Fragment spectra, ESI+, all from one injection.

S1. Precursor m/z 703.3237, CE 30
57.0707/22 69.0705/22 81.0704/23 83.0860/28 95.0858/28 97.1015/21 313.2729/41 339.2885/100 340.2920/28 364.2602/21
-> Low-mass fragments fit 97.1015 C7H13+, 95.0858 C7H11+, 83.0860 C6H11+, 81.0704 C6H9+, 69.0705 C5H9+. The spectrum may be mixed. Retention 1125 s.

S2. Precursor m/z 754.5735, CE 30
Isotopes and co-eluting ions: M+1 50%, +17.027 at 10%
67.0549/54 [C5H7+] 69.0706/39 [C5H9+] 81.0704/81 [C6H9+] 83.0860/33 [C6H11+] 93.0702/46 [C7H9+] 95.0858/85 [C7H11+] 107.0857/38 [C8H11+] 109.1013/39 [C8H13+] 121.1011/44 [C9H13+] 363.2885/100
-> Composition C43H81NO7P+; not identified further. Class: Glycerophospholipids. Retention 1125 s.

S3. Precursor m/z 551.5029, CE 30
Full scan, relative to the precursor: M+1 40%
57.0707/100 [C4H9+] 69.0706/23 [C5H9+] 71.0862/83 [C5H11+] 81.0704/39 [C6H9+] 83.0860/40 [C6H11+] 85.1016/56 [C6H13+] 95.0858/65 [C7H11+] 97.1015/23 [C7H13+] 109.1013/39 [C8H13+] 123.1168/20
-> Ion formula probably C35H67O4+. Retention 1125 s.

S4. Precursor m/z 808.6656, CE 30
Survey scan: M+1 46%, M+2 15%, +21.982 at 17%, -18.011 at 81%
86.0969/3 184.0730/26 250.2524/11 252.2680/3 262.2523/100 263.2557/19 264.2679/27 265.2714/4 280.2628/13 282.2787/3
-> Composition C48H90NO8+; not identified further. Retention 1127 s.

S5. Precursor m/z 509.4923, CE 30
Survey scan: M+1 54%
57.0343/39 [C3H5O+] 57.0707/100 [C4H9+] 69.0706/8 [C5H9+] 71.0862/90 [C5H11+] 83.0860/9 [C6H11+] 85.1017/61 [C6H13+] 95.0859/8 [C7H11+] 97.1015/7 [C7H13+] 109.1013/7 [C8H13+] 367.3198/14
-> Ion formula probably C33H65O3+. Retention 1127 s.

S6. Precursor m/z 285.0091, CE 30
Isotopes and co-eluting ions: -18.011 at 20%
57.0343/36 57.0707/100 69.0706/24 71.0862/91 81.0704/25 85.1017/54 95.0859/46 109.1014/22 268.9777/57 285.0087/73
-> Low-mass fragments fit 81.0704 C6H9+, 71.0862 C5H11+, 69.0706 C5H9+. Retention 1127 s.

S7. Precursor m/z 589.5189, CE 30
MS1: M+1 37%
57.0707/52 [C4H9+] 69.0706/42 [C5H9+] 71.0862/41 [C5H11+] 81.0704/50 [C6H9+] 83.0860/52 [C6H11+] 95.0859/64 [C7H11+] 97.1015/35 [C7H13+] 109.1014/41 [C8H13+] 313.2730/79 314.2765/100
-> Ion formula probably C38H69O4+. Retention 1127 s.

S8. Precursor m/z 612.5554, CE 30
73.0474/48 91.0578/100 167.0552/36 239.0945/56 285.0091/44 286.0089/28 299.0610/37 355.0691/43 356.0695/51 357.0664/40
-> Composition C37H74NO5+; not identified further. Much of the strong signal is not assigned to this ion. The spectrum may be mixed. Retention 1128 s.

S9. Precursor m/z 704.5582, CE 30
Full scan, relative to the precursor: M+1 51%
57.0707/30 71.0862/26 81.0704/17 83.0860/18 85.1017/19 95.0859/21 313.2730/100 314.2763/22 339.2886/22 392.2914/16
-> Composition C39H79NO7P+; not identified further. Retention 1128 s.

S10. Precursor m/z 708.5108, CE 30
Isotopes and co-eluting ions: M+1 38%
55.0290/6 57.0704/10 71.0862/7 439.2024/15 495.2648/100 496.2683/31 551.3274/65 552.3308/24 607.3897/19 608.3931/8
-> Low-mass fragments fit 71.0862 C5H11+, 57.0704 C4H9+, 55.0290 C2H3N2+. Retention 1129 s.

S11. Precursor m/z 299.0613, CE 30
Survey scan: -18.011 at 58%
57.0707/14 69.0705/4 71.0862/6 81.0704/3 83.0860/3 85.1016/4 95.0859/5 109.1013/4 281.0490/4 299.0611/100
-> Low-mass fragments fit 95.0859 C7H11+, 85.1016 C6H13+, 83.0860 C6H11+, 81.0704 C6H9+, 71.0862 C5H11+, 69.0705 C5H9+. Retention 1129 s.

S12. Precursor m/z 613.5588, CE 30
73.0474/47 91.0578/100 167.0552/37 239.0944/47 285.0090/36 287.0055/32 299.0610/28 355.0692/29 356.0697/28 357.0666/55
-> Composition C37H74NO5+; not identified further. What was isolated is the M+1 isotope of that ion. The spectrum may be mixed. Retention 1130 s.

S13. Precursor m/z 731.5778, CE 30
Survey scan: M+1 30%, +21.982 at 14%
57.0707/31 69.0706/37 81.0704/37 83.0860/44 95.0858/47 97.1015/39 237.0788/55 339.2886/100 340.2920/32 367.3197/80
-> Composition C41H81NO7P+; not identified further. Class: Glycerophospholipids. What was isolated is the M+1 isotope of that ion. Retention 1130 s.

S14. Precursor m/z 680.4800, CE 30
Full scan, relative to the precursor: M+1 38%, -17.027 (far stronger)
55.0290/6 57.0707/5 [C4H9+] 439.2025/15 [C26H32O4P+] 440.2059/5 495.2650/100 [C30H40O4P+] 496.2685/33 551.3275/54 [C34H48O4P+] 552.3309/22 607.3898/14 608.3936/7
-> Tentatively Tris(2,4-di-tert-butylphenyl)phosphate, CC(C)(C)c1ccc(OP(=O)(Oc2ccc(C(C)(C)C)cc2C(C)(C)C)Oc2ccc(C(C)(C)C)cc2C(C)(C)C)c(C(C)(C)C)c1 or a related isomer (C42H63O4P, [M+NH4]+). Retention 1130 s.
Ranked candidates for C42H63O4P [M+NH4]+: 0.43 Tris(2,4-di-tert-butylphenyl)phosphate, CC(C)(C)c1ccc(OP(=O)(Oc2ccc(C(C)(C)C)cc2C(C)(C)C)Oc2ccc(C(C)(C)C)cc2C(C)(C)C)c(C(C)(C)C)c1; 0.05 tris(3,5-ditert-butylphenyl) phosphate, CC(C)(C)c1cc(OP(=O)(Oc2cc(C(C)(C)C)cc(C(C)(C)C)c2)Oc2cc(C(C)(C)C)cc(C(C)(C)C)c2)cc(C(C)(C)C)c1; 0.52 something else

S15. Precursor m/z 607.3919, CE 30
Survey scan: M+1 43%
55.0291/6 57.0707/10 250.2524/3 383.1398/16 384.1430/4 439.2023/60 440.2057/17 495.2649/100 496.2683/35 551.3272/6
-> Ion C38H56O4P+, likely [M+H]+ of C38H55O4P; structure open. Retention 1130 s.

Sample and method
Organism or sample type: Cricetulus griseus
Instrument: Thermo Q Exactive Orbitrap
Study design: Lipidomics of Golgi membrane from Chinese hamster ovary cells to detect short acyl chain phosphatidylcholines. The finding suggests how short phosphatidic acid and diacylglycerol could be generated for COPI vesicle fission. Only one run is present, so there is no comparison.
Material: Golgi membrane from CHO cells
Extract: acidified chloroform/methanol (1:2)
Sample: Golgi membrane sample; chromatography: Reversed phase; ACQUITY BEH C8 column (2.1 × 100 mm, 1.7 µm)
Study: Analysis of short chain phosphatidylcholine (PC) on the Golgi membrane
Accession: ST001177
